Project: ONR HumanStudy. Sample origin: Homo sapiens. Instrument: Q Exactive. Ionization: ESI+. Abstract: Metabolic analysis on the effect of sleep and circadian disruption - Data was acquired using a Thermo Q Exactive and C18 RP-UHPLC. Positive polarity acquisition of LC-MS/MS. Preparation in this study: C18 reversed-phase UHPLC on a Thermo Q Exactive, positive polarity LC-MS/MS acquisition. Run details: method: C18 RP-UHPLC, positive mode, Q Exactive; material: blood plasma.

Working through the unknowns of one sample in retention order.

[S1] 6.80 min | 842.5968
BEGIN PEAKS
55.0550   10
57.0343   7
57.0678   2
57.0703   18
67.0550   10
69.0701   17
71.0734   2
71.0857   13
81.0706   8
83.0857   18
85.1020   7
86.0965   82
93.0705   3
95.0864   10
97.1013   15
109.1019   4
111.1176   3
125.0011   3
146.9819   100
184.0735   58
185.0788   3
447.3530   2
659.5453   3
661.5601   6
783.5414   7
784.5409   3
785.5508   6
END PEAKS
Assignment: Small ions: 97.1013 C7H13+, 95.0864 C7H11+, 86.0965 C5H12N+, 85.1020 C6H13+, 83.0857 C6H11+, 81.0706 C6H9+, 71.0857 C5H11+, 69.0701 C5H9+, 67.0550 C5H7+, 57.0703 C4H9+, 57.0343 C3H5O+, 55.0550 C4H7+. No formula scored well. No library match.

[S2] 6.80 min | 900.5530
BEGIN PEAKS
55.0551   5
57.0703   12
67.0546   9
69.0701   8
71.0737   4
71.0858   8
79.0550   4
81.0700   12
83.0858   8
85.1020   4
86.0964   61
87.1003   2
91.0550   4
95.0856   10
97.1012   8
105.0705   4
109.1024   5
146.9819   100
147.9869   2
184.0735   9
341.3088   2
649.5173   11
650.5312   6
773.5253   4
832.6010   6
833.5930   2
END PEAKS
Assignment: Small ions: 97.1012 C7H13+, 95.0856 C7H11+, 86.0964 C5H12N+, 83.0858 C6H11+, 81.0700 C6H9+, 71.0858 C5H11+, 69.0701 C5H9+, 67.0546 C5H7+, 57.0703 C4H9+. No formula scored well. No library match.

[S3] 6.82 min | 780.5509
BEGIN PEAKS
57.0703   4
67.0545   4 C5H7+
69.0702   3
71.0732   3
71.0858   3
81.0699   8 C6H9+
83.0855   3
85.1013   2
86.0964   42 C5H12N+
95.0854   5 C7H11+
109.1013   3
123.1171   2
146.9818   100 C2H5NaO4P+
147.9852   2
184.0733   9
575.5037   6
597.4849   22
598.4890   10
599.4980   5
721.4766   9 C39H71NaO8P+
722.4815   5
723.4923   2
780.5510   5 C42H80NNaO8P+ precursor
END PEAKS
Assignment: C42H80NNaO8P+; most likely C42H80NO8P as [M+Na]+. No structure assigned. Likely class: Glycerophospholipids.

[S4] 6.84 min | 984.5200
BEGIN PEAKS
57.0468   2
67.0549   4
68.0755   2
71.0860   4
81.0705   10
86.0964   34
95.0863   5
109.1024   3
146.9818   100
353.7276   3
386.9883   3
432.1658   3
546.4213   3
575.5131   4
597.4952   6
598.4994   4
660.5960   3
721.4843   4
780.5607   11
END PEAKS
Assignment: Small ions: 95.0863 C7H11+, 86.0964 C5H12N+, 81.0705 C6H9+. No formula scored well. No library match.

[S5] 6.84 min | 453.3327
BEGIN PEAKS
65.8962   2
69.0705   3
74.0588   2
187.0366   100 C9H8NaO3+
188.0423   10
201.0820   3
453.3345   26 C28H46NaO3+ precursor
END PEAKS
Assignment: Best ion formula, uncertain: C28H46NaO3+. This ion alone may not settle the call.

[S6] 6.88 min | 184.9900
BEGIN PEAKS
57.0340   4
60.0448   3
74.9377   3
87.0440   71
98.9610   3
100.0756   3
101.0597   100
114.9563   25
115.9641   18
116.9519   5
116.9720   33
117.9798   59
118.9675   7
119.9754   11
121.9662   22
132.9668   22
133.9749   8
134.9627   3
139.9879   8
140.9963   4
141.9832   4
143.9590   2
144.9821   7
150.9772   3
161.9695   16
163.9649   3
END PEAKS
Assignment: Reads as inorganic or metal-containing ion.

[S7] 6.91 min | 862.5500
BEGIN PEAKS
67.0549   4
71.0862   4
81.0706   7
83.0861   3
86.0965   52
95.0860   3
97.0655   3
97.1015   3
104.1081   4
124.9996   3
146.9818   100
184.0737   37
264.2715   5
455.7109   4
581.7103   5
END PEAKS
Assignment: Small ions: 86.0965 C5H12N+, 81.0706 C6H9+. No formula scored well. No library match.

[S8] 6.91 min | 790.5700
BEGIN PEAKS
57.0343   7 C3H5O+
57.0703   18 C4H9+
67.0550   5 C5H7+
69.0704   2
71.0858   15 C5H11+
81.0707   5 C6H9+
83.0862   2
85.1013   8 C6H13+
86.0964   47 C5H12N+
87.1003   2
93.0702   2
95.0864   5 C7H11+
125.0013   5
146.9819   55 C2H5NaO4P+
184.0734   100
185.0770   13
186.0801   6
607.5134   3
731.5084   7
END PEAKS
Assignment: Best ion formula, uncertain: C44H82NNaO7P+. Likely class: Glycerophospholipids.

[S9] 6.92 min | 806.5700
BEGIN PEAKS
55.0546   2
57.0703   6 C4H9+
67.0546   8 C5H7+
69.0701   5 C5H9+
71.0732   4
71.0857   4 C5H11+
81.0700   11 C6H9+
83.0856   4 C6H11+
85.1012   3
86.0964   51 C5H12N+
93.0698   3
95.0855   10 C7H11+
97.1012   3
109.1012   5 C8H13+
121.1013   3
123.1168   2
146.9818   100 C2H5NaO4P+
184.0734   23
603.5327   2
623.5001   7
624.5029   4
625.5157   10
747.4940   2
749.5062   4 C41H75NaO8P+
END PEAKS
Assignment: C44H82NNaO8P+; most likely C44H82NO8P as [M+Na]+. No structure assigned.

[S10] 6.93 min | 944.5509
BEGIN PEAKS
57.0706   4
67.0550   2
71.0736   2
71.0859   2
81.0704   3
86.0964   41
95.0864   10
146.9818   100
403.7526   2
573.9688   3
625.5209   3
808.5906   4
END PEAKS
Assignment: Small ions: 95.0864 C7H11+, 86.0964 C5H12N+. No formula scored well. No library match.

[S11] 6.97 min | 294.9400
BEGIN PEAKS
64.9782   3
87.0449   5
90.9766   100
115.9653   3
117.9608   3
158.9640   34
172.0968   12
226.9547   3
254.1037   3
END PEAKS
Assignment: Reads as inorganic or metal-containing ion.

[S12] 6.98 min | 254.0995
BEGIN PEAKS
57.0707   3
69.0707   4
83.0864   3
87.0440   58 C4H7O2+
88.0483   3
172.0761   3
172.0967   100 C8H14NO3+
173.1003   11
186.1149   3
194.0817   5 C10H12NO3+
212.2408   4
254.0992   10 C10H17NNaO5+ precursor
END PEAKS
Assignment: [M+Na]+ of C10H17NO5; best candidate, uncertain: 2-[acetyl(2-acetyloxyethyl)amino]ethyl acetate, CC(=O)OCCN(CCOC(C)=O)C(C)=O. Likely class: Carboxylic acids and derivatives.
Chance of each structure for C10H17NO5 [M+Na]+: 2-[acetyl(2-acetyloxyethyl)amino]ethyl acetate, CC(=O)OCCN(CCOC(C)=O)C(C)=O: 64% | not listed: 36%

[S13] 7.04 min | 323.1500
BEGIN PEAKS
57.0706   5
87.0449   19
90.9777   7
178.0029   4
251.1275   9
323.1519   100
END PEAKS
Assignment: Small ions: 87.0449 C4H7O2+, 57.0706 C4H9+. No formula scored well. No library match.

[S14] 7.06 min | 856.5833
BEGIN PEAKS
57.0707   9 C4H9+
67.0550   4 C5H7+
69.0706   3
71.0736   2
71.0859   4
79.0547   4
81.0705   4
85.1021   4 C6H13+
86.0964   51 C5H12N+
91.0545   3
93.0707   3
95.0864   9 C7H11+
109.1018   3
131.0870   2
146.9819   100 C2H5NaO4P+
184.0762   18 C12H10NO+
215.0951   2
271.0118   2
313.1142   2
328.7937   2
339.2090   2
372.1359   2
496.0972   2
640.2618   2
643.4784   2
673.5204   14
674.5349   11
675.5446   4
END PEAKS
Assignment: Tentatively the lipid PC 40:6 (C48H84NO8P, [M+Na]+).

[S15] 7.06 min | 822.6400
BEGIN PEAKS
71.0738   4
86.0964   25 C5H12N+
125.0014   4
146.9818   27
162.9580   5
184.0734   100 C5H15NO4P+
185.0773   6
END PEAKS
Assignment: Probably PC O-40:5, C48H88NO7P, as [M+H]+.

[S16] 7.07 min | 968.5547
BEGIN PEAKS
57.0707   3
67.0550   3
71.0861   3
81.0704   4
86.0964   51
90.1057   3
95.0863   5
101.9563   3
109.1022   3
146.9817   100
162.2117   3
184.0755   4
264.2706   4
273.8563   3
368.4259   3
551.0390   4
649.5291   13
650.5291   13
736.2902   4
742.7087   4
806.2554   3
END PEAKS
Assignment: Small ions: 95.0863 C7H11+, 86.0964 C5H12N+. No formula scored well. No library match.

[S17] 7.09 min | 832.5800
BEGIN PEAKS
57.0703   6 C4H9+
67.0545   4 C5H7+
69.0702   2
71.0732   4
71.0858   6 C5H11+
79.0544   3
81.0699   6 C6H9+
83.0856   2
85.1012   3
86.0964   59 C5H12N+
87.0997   3
91.0542   5 C7H7+
93.0699   4
95.0855   8 C7H11+
97.1011   3
105.0700   3
109.1014   3
119.0856   3
125.0000   2
146.9818   100 C2H5NaO4P+
184.0734   47
341.3047   5 C21H41O3+
649.5154   17
650.5190   9
651.5300   4
773.5063   4 C43H75NaO8P+
774.5146   3
832.5841   3 C46H84NNaO8P+ precursor
END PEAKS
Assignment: C46H84NNaO8P+; most likely C46H84NO8P as [M+Na]+. No structure assigned.

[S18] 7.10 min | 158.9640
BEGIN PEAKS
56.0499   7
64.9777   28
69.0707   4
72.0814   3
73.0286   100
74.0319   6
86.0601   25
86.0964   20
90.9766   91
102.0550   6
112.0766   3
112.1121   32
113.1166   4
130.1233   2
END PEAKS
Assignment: No formula scored well. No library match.

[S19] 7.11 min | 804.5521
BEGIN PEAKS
57.0703   4 C4H9+
67.0545   6 C5H7+
69.0701   4
71.0732   3
71.0858   4
81.0700   9 C6H9+
83.0856   3
85.1012   2
86.0965   46 C5H12N+
93.0699   3
95.0855   9 C7H11+
97.1013   2
109.1013   4 C8H13+
121.1012   2
123.1169   2
146.9819   100 C2H5NaO4P+
184.0734   22
603.5333   3
623.4998   6
624.5038   3
625.5160   10
747.4959   2
749.5087   4
END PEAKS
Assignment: C44H80NNaO8P+; most likely C44H80NO8P as [M+Na]+. No structure assigned. Likely class: Glycerophospholipids.
